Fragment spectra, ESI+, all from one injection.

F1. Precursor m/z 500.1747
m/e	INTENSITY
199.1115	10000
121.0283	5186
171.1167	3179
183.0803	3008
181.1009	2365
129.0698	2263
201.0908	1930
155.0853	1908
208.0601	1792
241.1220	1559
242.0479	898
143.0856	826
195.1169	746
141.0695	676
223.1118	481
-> Fragments with one fitting formula: 171.1167 C13H15+, 155.0853 C12H11+, 143.0856 C11H11+, 141.0695 C11H9+, 129.0698 C10H9+. Candidate ion formulas, none certain: C22H30NO12+ (score 0.40, explains 96%); C26H30NO7S+ (score 0.10, explains 100%). Retention 258 s.

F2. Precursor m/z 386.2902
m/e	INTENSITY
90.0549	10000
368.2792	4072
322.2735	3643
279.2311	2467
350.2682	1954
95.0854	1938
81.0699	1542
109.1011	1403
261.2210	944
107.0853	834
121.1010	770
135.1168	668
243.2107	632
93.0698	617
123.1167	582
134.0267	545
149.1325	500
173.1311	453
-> A weak lead: FA 18:1;O2 amide of alanine, C21H39NO5, [M+H]+. Estimated probability 0.58. Retention 255 s.
Peak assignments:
- 81.0699 = C6H9+
- 90.0549 = C3H8NO2+
- 93.0698 = C7H9+
- 95.0854 = C7H11+
- 107.0853 = C8H11+
- 109.1011 = C8H13+
- 121.1010 = C9H13+
- 123.1167 = C9H15+
- 135.1168 = C10H15+
- 149.1325 = C11H17+
- 243.2107 = C18H27+
- 261.2210 = C18H29O+
- 279.2311 = C18H31O2+
- 322.2735 = C20H36NO2+
- 350.2682 = C21H36NO3+
- 368.2792 = C21H38NO4+

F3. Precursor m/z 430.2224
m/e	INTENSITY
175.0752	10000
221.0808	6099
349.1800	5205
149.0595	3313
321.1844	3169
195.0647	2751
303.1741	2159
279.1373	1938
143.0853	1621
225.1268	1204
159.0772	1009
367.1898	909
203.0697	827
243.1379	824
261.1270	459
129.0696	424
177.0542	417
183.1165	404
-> Ion formula probably C24H32NO6+. Estimated probability 0.59. Retention 256 s.
Peak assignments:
- 129.0696 = C10H9+
- 143.0853 = C11H11+
- 149.0595 = C9H9O2+
- 175.0752 = C11H11O2+
- 177.0542 = C10H9O3+
- 183.1165 = C14H15+
- 195.0647 = C10H11O4+
- 203.0697 = C12H11O3+
- 221.0808 = C12H13O4+
- 225.1268 = C16H17O+
- 243.1379 = C16H19O2+
- 279.1373 = C19H19O2+
- 303.1741 = C22H23O+
- 321.1844 = C22H25O2+
- 349.1800 = C23H25O3+
- 367.1898 = C23H27O4+

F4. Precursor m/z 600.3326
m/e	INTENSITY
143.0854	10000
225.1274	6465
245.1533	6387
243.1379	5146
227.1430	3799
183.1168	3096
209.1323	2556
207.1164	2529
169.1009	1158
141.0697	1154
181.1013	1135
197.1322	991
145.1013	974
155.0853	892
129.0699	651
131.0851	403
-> Fragments with one fitting formula: 169.1009 C13H13+, 155.0853 C12H11+, 145.1013 C11H13+, 143.0854 C11H11+, 141.0697 C11H9+, 129.0699 C10H9+. Candidate ion formulas, none certain: C37H46NO6+ (score 0.41, explains 100%). Retention 262 s.

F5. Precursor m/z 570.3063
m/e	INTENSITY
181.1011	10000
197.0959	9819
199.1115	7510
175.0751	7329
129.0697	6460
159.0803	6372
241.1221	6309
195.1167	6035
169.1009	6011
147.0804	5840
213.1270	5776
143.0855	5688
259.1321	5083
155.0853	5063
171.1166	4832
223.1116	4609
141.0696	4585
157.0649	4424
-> C32H44NO8+; most likely C32H40O8 as [M+NH4]+. No structure assigned. Estimated probability 0.79. Retention 257 s.
Peak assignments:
- 129.0697 = C10H9+
- 141.0696 = C11H9+
- 143.0855 = C11H11+
- 147.0804 = C10H11O+
- 155.0853 = C12H11+
- 157.0649 = C11H9O+
- 159.0803 = C11H11O+
- 169.1009 = C13H13+
- 171.1166 = C13H15+
- 175.0751 = C11H11O2+
- 181.1011 = C14H13+
- 195.1167 = C15H15+
- 197.0959 = C14H13O+
- 199.1115 = C14H15O+
- 213.1270 = C15H17O+
- 223.1116 = C16H15O+
- 241.1221 = C16H17O2+
- 259.1321 = C16H19O3+

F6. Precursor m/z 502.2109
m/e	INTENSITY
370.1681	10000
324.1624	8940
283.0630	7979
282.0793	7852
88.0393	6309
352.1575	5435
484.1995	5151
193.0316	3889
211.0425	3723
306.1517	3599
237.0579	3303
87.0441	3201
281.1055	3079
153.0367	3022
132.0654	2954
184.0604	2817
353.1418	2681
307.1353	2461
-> Precursor loses H2O to 484.1995, C5H8O4 to 370.1681. Fragments with one fitting formula: 132.0654 C5H10NO3+, 88.0393 C3H6NO2+, 87.0441 C4H7O2+. Candidate ion formulas, none certain: C23H36NO9S+ (score 0.39, explains 100%). Retention 256 s.

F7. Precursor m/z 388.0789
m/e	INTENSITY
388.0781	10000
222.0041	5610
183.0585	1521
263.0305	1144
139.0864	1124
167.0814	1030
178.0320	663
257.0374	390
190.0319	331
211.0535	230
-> Candidate ion formulas, none certain: C18H18N3O3S2+ (score 0.53, explains 91%); C15H19FN3O4S2+ (score 0.42, explains 91%). The first would be C18H17N3O3S2 as [M+H]+. Under C18H18N3O3S2+: fragment formulas: 263.0305 C12H11N2OS2+, 257.0374 C13H9N2O2S+, 222.0041 C10H8NOS2+, 190.0319 C10H8NOS+, 183.0585 C8H11N2OS+, 178.0320 C9H8NOS+, 167.0814 C8H11N2O2+, 139.0864 C7H11N2O+. Retention 250 s.

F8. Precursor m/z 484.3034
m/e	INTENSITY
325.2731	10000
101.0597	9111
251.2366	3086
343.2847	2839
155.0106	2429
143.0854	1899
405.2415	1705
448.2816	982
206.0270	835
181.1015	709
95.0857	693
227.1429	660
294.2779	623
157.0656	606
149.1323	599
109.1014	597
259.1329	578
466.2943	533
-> Ion formula probably C22H47NO8P+. Class: Glycerophospholipids. Estimated probability 0.82. Retention 257 s.
Peak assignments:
- 95.0857 = C7H11+
- 101.0597 = C5H9O2+
- 109.1014 = C8H13+
- 143.0854 = C11H11+
- 149.1323 = C11H17+
- 155.0106 = C3H8O5P+
- 157.0656 = C11H9O+
- 181.1015 = C14H13+
- 227.1429 = C16H19O+
- 251.2366 = C17H31O+
- 259.1329 = C16H19O3+
- 294.2779 = C19H36NO+
- 325.2731 = C20H37O3+
- 343.2847 = C20H39O4+
- 405.2415 = C20H38O6P+
- 448.2816 = C22H43NO6P+
- 466.2943 = C22H45NO7P+

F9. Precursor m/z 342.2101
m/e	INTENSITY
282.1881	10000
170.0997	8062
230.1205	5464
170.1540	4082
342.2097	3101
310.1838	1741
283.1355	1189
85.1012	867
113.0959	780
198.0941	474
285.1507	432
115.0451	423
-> C18H32NO3S+; most likely C18H31NO3S as [M+H]+. No structure assigned. Estimated probability 0.86. Retention 277 s.
Peak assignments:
- 85.1012 = C6H13+
- 113.0959 = C7H13O+
- 170.0997 = C9H16NS+
- 170.1540 = C10H20NO+
- 198.0941 = C10H16NOS+
- 230.1205 = C11H20NO2S+
- 282.1881 = C16H28NOS+
- 283.1355 = C15H23O3S+
- 285.1507 = C15H25O3S+
- 310.1838 = C17H28NO2S+
- 342.2097 = C18H32NO3S+ precursor

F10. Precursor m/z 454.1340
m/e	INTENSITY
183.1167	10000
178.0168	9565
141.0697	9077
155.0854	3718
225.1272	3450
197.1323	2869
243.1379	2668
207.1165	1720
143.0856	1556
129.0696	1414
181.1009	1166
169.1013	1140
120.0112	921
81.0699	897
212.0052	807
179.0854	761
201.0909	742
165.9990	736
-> Fragments with one fitting formula: 169.1013 C13H13+, 155.0854 C12H11+, 143.0856 C11H11+, 141.0697 C11H9+, 129.0696 C10H9+, 81.0699 C6H9+. Retention 256 s.

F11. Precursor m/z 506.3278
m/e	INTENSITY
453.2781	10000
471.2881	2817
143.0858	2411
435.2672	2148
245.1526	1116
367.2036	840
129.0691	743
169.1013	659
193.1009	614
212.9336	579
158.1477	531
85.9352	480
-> Ion formula probably C32H44NO4+. Estimated probability 0.69. Retention 248 s.
Peak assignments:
- 129.0691 = C10H9+
- 143.0858 = C11H11+
- 169.1013 = C13H13+
- 193.1009 = C15H13+
- 245.1526 = C16H21O2+
- 435.2672 = C32H35O+
- 453.2781 = C32H37O2+
- 471.2881 = C32H39O3+

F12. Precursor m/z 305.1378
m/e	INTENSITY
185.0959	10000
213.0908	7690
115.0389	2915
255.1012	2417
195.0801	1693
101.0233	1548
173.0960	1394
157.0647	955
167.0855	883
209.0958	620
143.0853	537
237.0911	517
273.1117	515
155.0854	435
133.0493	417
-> C17H21O5+; most likely C17H20O5 as [M+H]+. No structure assigned. Estimated probability 0.85. Retention 238 s.
Peak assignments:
- 101.0233 = C4H5O3+
- 115.0389 = C5H7O3+
- 133.0493 = C5H9O4+
- 143.0853 = C11H11+
- 155.0854 = C12H11+
- 157.0647 = C11H9O+
- 167.0855 = C13H11+
- 173.0960 = C12H13O+
- 185.0959 = C13H13O+
- 195.0801 = C14H11O+
- 209.0958 = C15H13O+
- 213.0908 = C14H13O2+
- 237.0911 = C16H13O2+
- 255.1012 = C16H15O3+
- 273.1117 = C16H17O4+

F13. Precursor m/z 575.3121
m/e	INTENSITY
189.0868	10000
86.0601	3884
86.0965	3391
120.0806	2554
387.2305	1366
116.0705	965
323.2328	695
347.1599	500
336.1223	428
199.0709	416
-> Fragments with one fitting formula: 120.0806 C8H10N+, 116.0705 C5H10NO2+, 86.0965 C5H12N+, 86.0601 C4H8NO+. Often a marker: 120.0806 (phenylalanine immonium), 86.0965 (leucine or isoleucine immonium); isomers are possible. Candidate ion formulas, none certain: C34H43N2O6+ (score 0.22, explains 94%). Retention 250 s.

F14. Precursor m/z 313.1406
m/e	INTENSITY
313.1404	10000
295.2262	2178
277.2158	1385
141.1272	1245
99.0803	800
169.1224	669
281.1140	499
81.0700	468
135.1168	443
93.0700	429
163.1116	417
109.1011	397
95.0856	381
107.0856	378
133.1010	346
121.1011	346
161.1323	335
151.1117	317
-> The ion is C17H22NaO4+. This ion alone may not settle the call. Estimated probability 0.94. Retention 249 s.
Peak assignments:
- 81.0700 = C6H9+
- 93.0700 = C7H9+
- 95.0856 = C7H11+
- 99.0803 = C6H11O+
- 107.0856 = C8H11+
- 109.1011 = C8H13+
- 121.1011 = C9H13+
- 133.1010 = C10H13+
- 135.1168 = C10H15+
- 141.1272 = C9H17O+
- 151.1117 = C10H15O+
- 161.1323 = C12H17+
- 163.1116 = C11H15O+
- 169.1224 = C10H17O2+
- 281.1140 = C16H18NaO3+
- 313.1404 = C17H22NaO4+ precursor

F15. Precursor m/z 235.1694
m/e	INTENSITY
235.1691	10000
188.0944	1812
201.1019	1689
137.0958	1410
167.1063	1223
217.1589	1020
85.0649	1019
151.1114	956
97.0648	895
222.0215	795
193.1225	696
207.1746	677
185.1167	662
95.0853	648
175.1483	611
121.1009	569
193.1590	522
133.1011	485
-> The ion is C15H23O2+. Estimated probability 1.00. Retention 272 s.
Peak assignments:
- 85.0649 = C5H9O+
- 95.0853 = C7H11+
- 97.0648 = C6H9O+
- 121.1009 = C9H13+
- 133.1011 = C10H13+
- 137.0958 = C9H13O+
- 151.1114 = C10H15O+
- 167.1063 = C10H15O2+
- 175.1483 = C13H19+
- 193.1225 = C12H17O2+
- 193.1590 = C13H21O+
- 207.1746 = C14H23O+
- 217.1589 = C15H21O+
- 235.1691 = C15H23O2+ precursor

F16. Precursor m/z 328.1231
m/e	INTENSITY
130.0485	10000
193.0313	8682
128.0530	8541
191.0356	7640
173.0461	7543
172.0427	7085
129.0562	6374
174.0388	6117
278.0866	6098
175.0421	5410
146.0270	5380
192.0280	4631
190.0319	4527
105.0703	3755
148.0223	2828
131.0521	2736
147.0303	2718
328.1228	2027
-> Fragments with one fitting formula: 105.0703 C8H9+. Retention 242 s.

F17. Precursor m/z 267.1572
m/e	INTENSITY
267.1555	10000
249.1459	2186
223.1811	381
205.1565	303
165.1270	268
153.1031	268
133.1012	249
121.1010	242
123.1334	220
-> Ion formula probably C13H24NaO4+. Estimated probability 0.65. Retention 241 s.
Peak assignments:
- 121.1010 = C9H13+
- 133.1012 = C10H13+
- 165.1270 = C11H17O+
- 205.1565 = C12H22NaO+
- 249.1459 = C13H22NaO3+
- 267.1555 = C13H24NaO4+ precursor

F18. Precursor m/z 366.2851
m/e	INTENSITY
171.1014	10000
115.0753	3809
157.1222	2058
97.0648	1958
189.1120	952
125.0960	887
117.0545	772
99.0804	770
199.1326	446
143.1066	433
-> C18H40NO6+; most likely C18H36O6 as [M+NH4]+. No structure assigned. A better scan would help confirm this. Estimated probability 0.85. Retention 245 s.
Structure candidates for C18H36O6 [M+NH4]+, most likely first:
- C=CCOCC(C)OCC(C)OCC(C)OCC(C)OCC(C)O, p=14%
- CC1COC(C)COC(C)COC(C)COC(C)COC(C)CO1, p=9%
- 1,5,9,13,17,21-hexaoxacyclotetracosane, C1COCCCOCCCOCCCOCCCOCCCOC1, p=6%
- C=CCOC(C)COC(C)COC(C)COC(C)COC(C)CO, p=3%
- not listed, p=68%
Peak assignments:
- 97.0648 = C6H9O+
- 99.0804 = C6H11O+
- 115.0753 = C6H11O2+
- 117.0545 = C5H9O3+
- 125.0960 = C8H13O+
- 143.1066 = C8H15O2+
- 157.1222 = C9H17O2+
- 171.1014 = C9H15O3+
- 189.1120 = C9H17O4+
- 199.1326 = C11H19O3+

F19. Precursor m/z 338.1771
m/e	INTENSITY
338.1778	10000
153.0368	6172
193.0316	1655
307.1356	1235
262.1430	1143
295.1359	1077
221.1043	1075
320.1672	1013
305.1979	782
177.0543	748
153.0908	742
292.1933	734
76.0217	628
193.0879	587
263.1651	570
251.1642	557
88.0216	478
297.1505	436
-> Ion formula probably C18H28NO3S+. Estimated probability 0.72. Retention 234 s.
Peak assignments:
- 76.0217 = C2H6NS+
- 88.0216 = C3H6NS+
- 153.0368 = C8H9OS+
- 153.0908 = C9H13O2+
- 177.0543 = C10H9O3+
- 193.0316 = C10H9O2S+
- 221.1043 = C12H15NO3+•
- 251.1642 = C15H23O3+
- 262.1430 = C15H20NO3+
- 263.1651 = C16H23O3+
- 295.1359 = C16H23O3S+
- 297.1505 = C16H25O3S+
- 305.1979 = C18H27NO3+•
- 307.1356 = C17H23O3S+
- 320.1672 = C18H26NO2S+
- 338.1778 = C18H28NO3S+ precursor

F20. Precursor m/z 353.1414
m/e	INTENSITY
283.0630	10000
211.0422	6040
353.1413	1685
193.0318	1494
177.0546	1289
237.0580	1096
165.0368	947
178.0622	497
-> Ion formula probably C18H25O5S+. Estimated probability 0.73. Retention 235 s.
Structure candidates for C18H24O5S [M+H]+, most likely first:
- CCC(CC)OC1=C(c2ccc(S(C)(=O)=O)cc2)C(C)(C)OC1=O, p=38%
- CCCCCOC1=C(c2ccc(S(C)(=O)=O)cc2)C(C)(C)OC1=O, p=3%
- not listed, p=59%
Peak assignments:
- 165.0368 = C9H9OS+
- 177.0546 = C10H9O3+
- 193.0318 = C10H9O2S+
- 211.0422 = C10H11O3S+
- 237.0580 = C12H13O3S+
- 283.0630 = C13H15O5S+
- 353.1413 = C18H25O5S+ precursor

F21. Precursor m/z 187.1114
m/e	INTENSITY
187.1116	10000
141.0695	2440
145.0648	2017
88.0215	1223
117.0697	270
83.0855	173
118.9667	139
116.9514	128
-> C13H15O+; most likely C13H14O as [M+H]+. No structure assigned. Estimated probability 0.83. Retention 244 s.
Structure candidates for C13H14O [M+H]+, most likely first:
- 1,3,3a,4,5,6-hexahydrophenalen-2-one, O=C1Cc2cccc3c2C(CCC3)C1, p=8%
- 1,2,3,4,4a,9a-hexahydrofluoren-9-one, O=C1c2ccccc2C2CCCCC12, p=5%
- not listed, p=87%
Peak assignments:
- 83.0855 = C6H11+
- 117.0697 = C9H9+
- 141.0695 = C11H9+
- 145.0648 = C10H9O+
- 187.1116 = C13H15O+ precursor

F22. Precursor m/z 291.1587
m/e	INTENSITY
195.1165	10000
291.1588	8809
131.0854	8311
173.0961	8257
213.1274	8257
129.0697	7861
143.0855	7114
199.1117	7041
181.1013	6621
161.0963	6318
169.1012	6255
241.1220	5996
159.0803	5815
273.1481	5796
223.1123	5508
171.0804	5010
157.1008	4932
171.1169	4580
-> A weak lead: FA 16:6;O2 methyl ester, C17H22O4, [M+H]+. Estimated probability 0.50. Retention 243 s.
Peak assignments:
- 129.0697 = C10H9+
- 131.0854 = C10H11+
- 143.0855 = C11H11+
- 157.1008 = C12H13+
- 159.0803 = C11H11O+
- 161.0963 = C11H13O+
- 169.1012 = C13H13+
- 171.0804 = C12H11O+
- 171.1169 = C13H15+
- 173.0961 = C12H13O+
- 181.1013 = C14H13+
- 195.1165 = C15H15+
- 199.1117 = C14H15O+
- 213.1274 = C15H17O+
- 223.1123 = C16H15O+
- 241.1220 = C16H17O2+
- 273.1481 = C17H21O3+
- 291.1588 = C17H23O4+ precursor

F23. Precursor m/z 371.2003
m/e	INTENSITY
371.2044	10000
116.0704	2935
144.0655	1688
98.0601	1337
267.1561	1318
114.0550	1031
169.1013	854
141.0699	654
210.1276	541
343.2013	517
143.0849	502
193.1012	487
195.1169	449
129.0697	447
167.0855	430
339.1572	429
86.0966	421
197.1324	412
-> Fragments with one fitting formula: 169.1013 C13H13+, 144.0655 C6H10NO3+, 143.0849 C11H11+, 141.0699 C11H9+, 129.0697 C10H9+, 116.0704 C5H10NO2+, 114.0550 C5H8NO2+, 98.0601 C5H8NO+, 86.0966 C5H12N+. Candidate ion formulas, none certain: C18H31N2O4S+ (score 0.12, explains 85%). Retention 250 s.

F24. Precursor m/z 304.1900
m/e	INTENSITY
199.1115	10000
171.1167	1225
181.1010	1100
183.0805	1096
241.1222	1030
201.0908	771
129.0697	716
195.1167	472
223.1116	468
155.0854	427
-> Candidate ion formulas, none certain: C18H26NO3+ (score 0.83, explains 83%). The first would be C18H25NO3 as [M+H]+. Under C18H26NO3+: fragment formulas: 241.1222 C16H17O2+, 223.1116 C16H15O+, 201.0908 C13H13O2+, 199.1115 C14H15O+, 195.1167 C15H15+, 171.1167 C13H15+, 155.0854 C12H11+, 129.0697 C10H9+. Retention 251 s.

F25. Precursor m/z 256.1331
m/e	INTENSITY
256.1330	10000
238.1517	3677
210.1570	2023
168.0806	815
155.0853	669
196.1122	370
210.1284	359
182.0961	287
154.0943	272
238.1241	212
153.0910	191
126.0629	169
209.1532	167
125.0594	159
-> The ion is C16H18NO2+. Retention 246 s.

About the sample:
Species: Pseudomonas
Acquired on: Q Exactive
Preparation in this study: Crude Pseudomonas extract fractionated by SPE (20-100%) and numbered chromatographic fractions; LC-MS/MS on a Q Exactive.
Sample: fraction: 6
Title: Fractions Pseudomonas
Tags: Bioactivity guided fractionation
Accession: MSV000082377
